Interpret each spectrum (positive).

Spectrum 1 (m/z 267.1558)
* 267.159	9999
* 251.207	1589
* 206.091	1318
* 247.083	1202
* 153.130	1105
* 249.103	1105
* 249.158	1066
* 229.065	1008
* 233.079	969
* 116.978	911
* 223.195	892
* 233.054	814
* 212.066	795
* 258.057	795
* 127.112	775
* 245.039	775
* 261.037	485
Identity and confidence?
Tentative composition C15H23O4+. This scan alone may not settle the call. Elutes at 5.1 min.

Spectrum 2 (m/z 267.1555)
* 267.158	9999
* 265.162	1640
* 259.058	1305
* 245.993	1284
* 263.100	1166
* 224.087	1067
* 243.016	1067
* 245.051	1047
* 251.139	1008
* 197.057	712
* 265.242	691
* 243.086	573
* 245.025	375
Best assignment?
Tentative composition C15H23O4+. This scan alone may not settle the call. Elutes at 5.1 min.

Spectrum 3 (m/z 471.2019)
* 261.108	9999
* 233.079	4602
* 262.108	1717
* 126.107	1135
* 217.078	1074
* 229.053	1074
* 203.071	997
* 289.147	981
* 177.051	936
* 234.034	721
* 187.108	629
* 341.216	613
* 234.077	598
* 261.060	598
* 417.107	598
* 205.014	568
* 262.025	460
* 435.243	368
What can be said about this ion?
Ion C24H32NaO8+, likely [M+Na]+ of C24H32O8; structure open. Elutes at 5.2 min.
Peak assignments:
  m/z 261.108 C13H18NaO4+
  m/z 203.071 C12H11O3+
  m/z 187.108 C11H16NaO+
  m/z 177.051 C8H10NaO3+

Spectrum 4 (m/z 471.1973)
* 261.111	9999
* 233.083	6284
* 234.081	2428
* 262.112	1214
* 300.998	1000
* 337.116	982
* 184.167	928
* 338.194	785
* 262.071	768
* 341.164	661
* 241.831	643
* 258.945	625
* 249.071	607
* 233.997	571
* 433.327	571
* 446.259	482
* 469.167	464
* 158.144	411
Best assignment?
Ion C24H32NaO8+, likely [M+Na]+ of C24H32O8; structure open. Elutes at 5.4 min.
Peak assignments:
  m/z 341.164 C17H25O7+
  m/z 233.083 C13H13O4+

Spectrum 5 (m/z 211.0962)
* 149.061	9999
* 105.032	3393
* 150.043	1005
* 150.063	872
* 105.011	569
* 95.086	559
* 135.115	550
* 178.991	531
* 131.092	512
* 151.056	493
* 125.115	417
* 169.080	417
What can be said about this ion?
Likely 2-(2-Hydroxyethoxy)ethyl benzoate, O=C(OCCOCCO)c1ccccc1 (C11H14O4, [M+H]+). Likely class: Benzene and substituted derivatives. This scan alone may not settle the call. Elutes at 5.4 min.
Chance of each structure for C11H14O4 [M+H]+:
  2-(2-Hydroxyethoxy)ethyl benzoate, O=C(OCCOCCO)c1ccccc1, p=0.76
  none of these, p=0.24
Peak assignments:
  m/z 149.061 C9H9O2+ (*CCOC(=O)c1ccccc1)
  m/z 95.086 C7H11+

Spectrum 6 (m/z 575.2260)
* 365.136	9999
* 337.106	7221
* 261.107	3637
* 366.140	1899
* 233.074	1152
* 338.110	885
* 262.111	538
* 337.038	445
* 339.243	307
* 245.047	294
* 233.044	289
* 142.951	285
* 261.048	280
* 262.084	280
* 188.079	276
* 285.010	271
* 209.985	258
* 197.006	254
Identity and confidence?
Ion C31H36NaO9+, likely [M+Na]+ of C31H36O9; structure open. Elutes at 5.5 min.

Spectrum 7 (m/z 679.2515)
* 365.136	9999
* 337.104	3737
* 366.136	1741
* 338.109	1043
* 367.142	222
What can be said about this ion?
Ion C38H40NaO10+, likely [2M+Na]+ of C19H20O5; structure open. This ion alone may not settle the call. Elutes at 5.6 min.

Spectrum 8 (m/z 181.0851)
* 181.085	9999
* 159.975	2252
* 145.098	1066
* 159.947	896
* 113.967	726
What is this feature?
Tentative composition C10H13O3+. This ion alone may not settle the call. Elutes at 5.6 min.

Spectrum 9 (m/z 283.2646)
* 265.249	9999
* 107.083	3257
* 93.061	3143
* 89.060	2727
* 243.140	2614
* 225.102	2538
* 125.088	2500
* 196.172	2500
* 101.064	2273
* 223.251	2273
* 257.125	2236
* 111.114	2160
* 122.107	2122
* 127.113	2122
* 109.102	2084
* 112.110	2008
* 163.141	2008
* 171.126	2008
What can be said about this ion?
Tentative composition C18H35O2+. This scan alone may not settle the call. Some main peaks are unassigned, so the spectrum may be mixed. Elutes at 5.7 min.

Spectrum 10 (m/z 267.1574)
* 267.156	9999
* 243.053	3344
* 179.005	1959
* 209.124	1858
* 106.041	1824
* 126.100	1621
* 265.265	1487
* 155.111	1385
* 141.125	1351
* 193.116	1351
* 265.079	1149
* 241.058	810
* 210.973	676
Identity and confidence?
Tentative composition C15H23O4+. This scan alone may not settle the call. Elutes at 5.7 min.

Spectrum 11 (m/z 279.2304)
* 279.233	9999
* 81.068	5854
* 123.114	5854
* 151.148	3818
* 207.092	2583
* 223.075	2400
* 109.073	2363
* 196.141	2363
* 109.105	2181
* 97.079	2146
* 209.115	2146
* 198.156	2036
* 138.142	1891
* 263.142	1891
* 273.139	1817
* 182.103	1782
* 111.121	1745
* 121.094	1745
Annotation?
Tentative composition C18H31O2+. Some main peaks are unassigned, so the spectrum may be mixed. Elutes at 5.9 min.

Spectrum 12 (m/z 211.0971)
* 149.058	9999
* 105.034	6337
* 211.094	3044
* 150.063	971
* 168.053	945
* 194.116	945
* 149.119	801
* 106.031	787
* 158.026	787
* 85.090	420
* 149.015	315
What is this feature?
Ion formula C11H15O4+; adduct and structure open. This scan alone may not settle the call. Some main peaks are unassigned, so the spectrum may be mixed. Elutes at 6.0 min.

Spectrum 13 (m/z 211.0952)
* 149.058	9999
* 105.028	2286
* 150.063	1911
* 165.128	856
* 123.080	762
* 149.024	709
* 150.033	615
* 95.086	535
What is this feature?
Likely 2-(2-Hydroxyethoxy)ethyl benzoate, O=C(OCCOCCO)c1ccccc1 (C11H14O4, [M+H]+). This scan alone may not settle the call. Elutes at 6.1 min.
Chance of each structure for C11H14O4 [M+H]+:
  2-(2-Hydroxyethoxy)ethyl benzoate, O=C(OCCOCCO)c1ccccc1, p=0.76
  none of these, p=0.24
Peak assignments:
  m/z 149.058 C9H9O2+ (*CCOC(=O)c1ccccc1)
  m/z 149.024 C8H5O3+ (C3H10O lost)
  m/z 123.080 C8H11O+ (C3H4O3 lost)
  m/z 95.086 C7H11+

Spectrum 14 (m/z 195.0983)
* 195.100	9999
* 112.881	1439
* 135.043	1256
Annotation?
Tentative composition C9H16NaO3+. Possibly formed in the source. Elutes at 6.1 min.

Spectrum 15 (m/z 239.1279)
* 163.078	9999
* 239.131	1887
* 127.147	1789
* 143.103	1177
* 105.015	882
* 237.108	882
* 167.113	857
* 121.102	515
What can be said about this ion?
Ion formula C13H19O4+; adduct and structure open. This scan alone may not settle the call. Some main peaks are unassigned, so the spectrum may be mixed. Elutes at 6.1 min.

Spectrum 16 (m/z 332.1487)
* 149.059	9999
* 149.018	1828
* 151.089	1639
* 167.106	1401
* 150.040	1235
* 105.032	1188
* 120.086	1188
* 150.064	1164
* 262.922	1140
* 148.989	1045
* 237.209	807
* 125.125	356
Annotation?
Ion formula C18H22NO5+; adduct and structure open. This scan alone may not settle the call. Elutes at 6.1 min.
Chance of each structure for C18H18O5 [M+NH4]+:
  Diethylene glycol dibenzoate, O=C(OCCOCCOC(=O)c1ccccc1)c1ccccc1, p=0.30
  none of these, p=0.70
Peak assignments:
  m/z 167.106 C10H15O2+
  m/z 150.040 C4H8NO5+
  m/z 149.059 C9H9O2+
  m/z 105.032 C7H5O+

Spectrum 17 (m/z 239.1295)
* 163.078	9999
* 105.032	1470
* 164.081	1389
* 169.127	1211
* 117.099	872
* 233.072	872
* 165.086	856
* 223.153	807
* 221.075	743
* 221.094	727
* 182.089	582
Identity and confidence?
Tentative composition C13H19O4+. This scan alone may not settle the call. Some main peaks are unassigned, so the spectrum may be mixed. Elutes at 6.1 min.

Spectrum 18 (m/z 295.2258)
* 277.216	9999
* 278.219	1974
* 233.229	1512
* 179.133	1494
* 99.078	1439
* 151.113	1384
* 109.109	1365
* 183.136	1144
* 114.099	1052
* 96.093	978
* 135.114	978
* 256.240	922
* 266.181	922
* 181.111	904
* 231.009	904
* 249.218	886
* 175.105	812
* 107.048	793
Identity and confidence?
Ion C18H31O3+, likely [M+H]+ of C18H30O3; structure open. Elutes at 6.1 min.
Peak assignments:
  m/z 277.216 C18H29O2+ (H2O lost)
  m/z 233.229 C17H29+ (CH2O3 lost)
  m/z 151.113 C10H15O+
  m/z 107.048 C7H7O+

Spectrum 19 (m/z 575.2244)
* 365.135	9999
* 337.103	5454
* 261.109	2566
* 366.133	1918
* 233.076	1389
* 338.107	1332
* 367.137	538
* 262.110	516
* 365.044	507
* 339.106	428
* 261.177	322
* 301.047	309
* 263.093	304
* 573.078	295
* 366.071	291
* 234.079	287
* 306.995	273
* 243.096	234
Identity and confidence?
Ion C31H36NaO9+, likely [M+Na]+ of C31H36O9; structure open. Elutes at 6.1 min.
Peak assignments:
  m/z 337.103 C18H18NaO5+
  m/z 261.109 C13H18NaO4+
  m/z 233.076 C11H14NaO4+

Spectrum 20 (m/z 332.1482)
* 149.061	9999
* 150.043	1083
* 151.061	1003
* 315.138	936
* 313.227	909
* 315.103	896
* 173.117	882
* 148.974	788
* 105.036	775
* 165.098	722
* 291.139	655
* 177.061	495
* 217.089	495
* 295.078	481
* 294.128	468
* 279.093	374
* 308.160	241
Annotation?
Ion formula C18H22NO5+; adduct and structure open. This scan alone may not settle the call. Elutes at 6.2 min.
Chance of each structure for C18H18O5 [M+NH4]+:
  Diethylene glycol dibenzoate, O=C(OCCOCCOC(=O)c1ccccc1)c1ccccc1, p=0.30
  none of these, p=0.70
Peak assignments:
  m/z 173.117 C9H17O3+
  m/z 151.061 C5H11O5+
  m/z 149.061 C9H9O2+

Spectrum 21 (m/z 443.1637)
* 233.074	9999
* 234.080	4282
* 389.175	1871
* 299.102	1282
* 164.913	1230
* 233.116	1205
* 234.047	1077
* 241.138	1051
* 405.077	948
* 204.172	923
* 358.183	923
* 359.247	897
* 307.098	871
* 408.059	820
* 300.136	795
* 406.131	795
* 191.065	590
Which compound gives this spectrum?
Tentative composition C22H28NaO8+. This ion alone may not settle the call. Some main peaks are unassigned, so the spectrum may be mixed. Elutes at 6.2 min.

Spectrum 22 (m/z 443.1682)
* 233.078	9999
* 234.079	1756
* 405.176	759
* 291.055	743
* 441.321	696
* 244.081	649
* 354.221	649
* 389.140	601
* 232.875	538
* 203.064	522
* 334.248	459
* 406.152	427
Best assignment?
Tentatively 2-(2-Hydroxyethoxy)ethyl benzoate, O=C(OCCOCCO)c1ccccc1 (C11H14O4, [2M+Na]+). Likely class: Benzene and substituted derivatives. This ion alone may not settle the call. Elutes at 6.2 min.
Peak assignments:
  m/z 233.078 C11H14NaO4+

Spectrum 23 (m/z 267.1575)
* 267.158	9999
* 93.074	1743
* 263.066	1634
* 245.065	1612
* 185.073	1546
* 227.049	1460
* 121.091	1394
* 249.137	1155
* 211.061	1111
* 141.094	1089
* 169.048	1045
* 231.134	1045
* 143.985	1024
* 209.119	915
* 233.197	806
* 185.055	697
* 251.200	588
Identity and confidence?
Tentative composition C15H23O4+. This scan alone may not settle the call. Elutes at 6.3 min.

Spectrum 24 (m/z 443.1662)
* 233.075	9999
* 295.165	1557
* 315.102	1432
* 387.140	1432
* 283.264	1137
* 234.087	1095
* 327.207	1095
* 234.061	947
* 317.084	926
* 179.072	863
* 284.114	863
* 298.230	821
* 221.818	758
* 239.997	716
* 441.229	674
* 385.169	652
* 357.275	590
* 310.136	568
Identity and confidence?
Tentative composition C22H28NaO8+. This ion alone may not settle the call. Some main peaks are unassigned, so the spectrum may be mixed. Elutes at 6.3 min.

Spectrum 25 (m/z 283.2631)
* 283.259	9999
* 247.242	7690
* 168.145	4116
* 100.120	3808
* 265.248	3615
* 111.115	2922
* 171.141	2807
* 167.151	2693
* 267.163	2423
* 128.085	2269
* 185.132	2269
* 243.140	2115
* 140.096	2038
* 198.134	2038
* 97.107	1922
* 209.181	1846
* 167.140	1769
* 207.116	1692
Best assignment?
Precursor loses 2 H2O to 247.242. Elutes at 6.3 min.

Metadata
MS platform: maXis
Run type: blank
Method: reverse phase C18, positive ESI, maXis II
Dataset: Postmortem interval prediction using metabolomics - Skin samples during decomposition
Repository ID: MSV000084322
